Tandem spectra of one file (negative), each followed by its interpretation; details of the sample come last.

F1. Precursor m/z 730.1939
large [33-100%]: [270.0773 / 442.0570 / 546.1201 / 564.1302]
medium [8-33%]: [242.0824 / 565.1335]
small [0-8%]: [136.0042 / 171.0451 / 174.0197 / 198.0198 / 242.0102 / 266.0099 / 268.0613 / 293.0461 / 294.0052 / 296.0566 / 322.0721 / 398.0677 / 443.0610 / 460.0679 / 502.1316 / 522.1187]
Formula candidates: C41H32NO12- 0.18. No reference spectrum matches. Collision energy 27.5.

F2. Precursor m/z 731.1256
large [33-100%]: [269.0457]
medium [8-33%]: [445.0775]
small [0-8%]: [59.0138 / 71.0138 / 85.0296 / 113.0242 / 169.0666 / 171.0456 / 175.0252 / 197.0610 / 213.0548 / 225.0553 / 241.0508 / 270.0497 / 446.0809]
Tentative composition C36H27O17-. Collision energy 27.5.
Peaks: m/z 85.0296 C4H5O2-; m/z 113.0242 C5H5O3-; m/z 175.0252 C6H7O6-; m/z 197.0610 C13H9O2-; m/z 269.0457 C15H9O5-; m/z 445.0775 C21H17O11-

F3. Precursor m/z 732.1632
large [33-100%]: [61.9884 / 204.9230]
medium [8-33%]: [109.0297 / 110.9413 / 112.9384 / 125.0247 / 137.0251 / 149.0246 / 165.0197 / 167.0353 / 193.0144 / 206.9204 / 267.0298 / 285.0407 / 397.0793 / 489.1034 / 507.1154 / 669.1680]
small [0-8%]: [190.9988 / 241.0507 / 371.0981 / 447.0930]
Small ions: 125.0247 C6H5O3-, 109.0297 C6H5O2-. No formula scored well. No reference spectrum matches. Collision energy 27.5.

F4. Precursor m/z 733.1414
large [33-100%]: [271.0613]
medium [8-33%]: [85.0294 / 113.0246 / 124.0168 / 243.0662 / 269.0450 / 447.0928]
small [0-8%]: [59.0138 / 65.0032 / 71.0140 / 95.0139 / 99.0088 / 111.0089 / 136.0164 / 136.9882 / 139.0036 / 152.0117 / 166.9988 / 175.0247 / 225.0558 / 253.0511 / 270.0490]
Tentative composition C36H29O17-. Collision energy 27.5.
Peaks: m/z 59.0138 C2H3O2-; m/z 71.0140 C3H3O2-; m/z 85.0294 C4H5O2-; m/z 95.0139 C5H3O2-; m/z 111.0089 C5H3O3-; m/z 113.0246 C5H5O3-; m/z 175.0247 C6H7O6-; m/z 225.0558 C14H9O3-; m/z 243.0662 C14H11O4-; m/z 269.0450 C15H9O5-; m/z 271.0613 C15H11O5-; m/z 447.0928 C21H19O11-

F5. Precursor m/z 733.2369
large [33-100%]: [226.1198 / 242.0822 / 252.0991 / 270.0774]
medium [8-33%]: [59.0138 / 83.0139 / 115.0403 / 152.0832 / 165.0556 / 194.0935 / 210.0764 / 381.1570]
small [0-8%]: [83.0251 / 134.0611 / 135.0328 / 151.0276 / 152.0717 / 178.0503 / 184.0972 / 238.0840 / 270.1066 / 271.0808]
Small ions: 152.0832 C7H10N3O-, 115.0403 C5H7O3-, 83.0139 C4H3O2-, 59.0138 C2H3O2-. Formula candidates: C36H37N4O13- 0.13. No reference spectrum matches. Collision energy 27.5.

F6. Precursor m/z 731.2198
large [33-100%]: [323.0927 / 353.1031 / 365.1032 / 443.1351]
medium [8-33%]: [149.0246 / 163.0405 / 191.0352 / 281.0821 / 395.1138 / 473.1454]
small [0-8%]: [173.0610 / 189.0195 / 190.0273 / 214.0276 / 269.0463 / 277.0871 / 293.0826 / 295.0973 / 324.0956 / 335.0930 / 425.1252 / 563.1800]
Tentative composition C35H39O17-. Collision energy 27.5.
Peaks: m/z 149.0246 C8H5O3-; m/z 163.0405 C9H7O3-; m/z 173.0610 C11H9O2-; m/z 191.0352 C10H7O4-; m/z 269.0463 C15H9O5-; m/z 277.0871 C18H13O3-; m/z 281.0821 C17H13O4-; m/z 293.0826 C18H13O4-; m/z 323.0927 C19H15O5-; m/z 335.0930 C20H15O5-; m/z 353.1031 C20H17O6-; m/z 365.1032 C21H17O6-; m/z 395.1138 C22H19O7-; m/z 425.1252 C23H21O8-; m/z 443.1351 C23H23O9-; m/z 473.1454 C24H25O10-

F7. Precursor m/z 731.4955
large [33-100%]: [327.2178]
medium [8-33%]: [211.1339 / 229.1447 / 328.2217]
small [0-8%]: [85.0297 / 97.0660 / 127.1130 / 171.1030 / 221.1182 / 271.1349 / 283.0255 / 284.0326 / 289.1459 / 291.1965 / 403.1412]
Formula candidates: C39H71O12- 0.88; C40H67N4O8- 0.11. Under C39H71O12-: main product ions: 327.2178 C18H31O5-, 229.1447 C12H21O4-, 211.1339 C12H19O3-, 171.1030 C9H15O3-, 85.0297 C4H5O2-. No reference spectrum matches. Collision energy 27.5.

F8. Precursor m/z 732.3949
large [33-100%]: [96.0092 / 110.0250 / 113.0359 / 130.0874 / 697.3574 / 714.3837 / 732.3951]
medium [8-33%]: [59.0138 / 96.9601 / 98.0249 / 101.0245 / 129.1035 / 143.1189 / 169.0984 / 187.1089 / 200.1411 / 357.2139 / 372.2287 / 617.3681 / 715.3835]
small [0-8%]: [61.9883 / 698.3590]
Mass differences fit H2O to 714.3837, H2O + NH3 to 697.3574. Small ions: 169.0984 C8H13N2O2-, 143.1189 C7H15N2O-, 130.0874 C6H12NO2-, 129.1035 C6H13N2O-, 113.0359 C4H5N2O2-, 110.0250 C5H4NO2-, 101.0245 C4H5O3-, 98.0249 C4H4NO2-, 96.0092 C4H2NO2-, 59.0138 C2H3O2-. No formula scored well. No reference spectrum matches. Collision energy 27.5.

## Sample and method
Source given for the study: Scutellaria barbata
MS platform: Q Exactive
Dataset: Reference metabolome of Scutellaria barbata, several tissues, redundant spectra removed
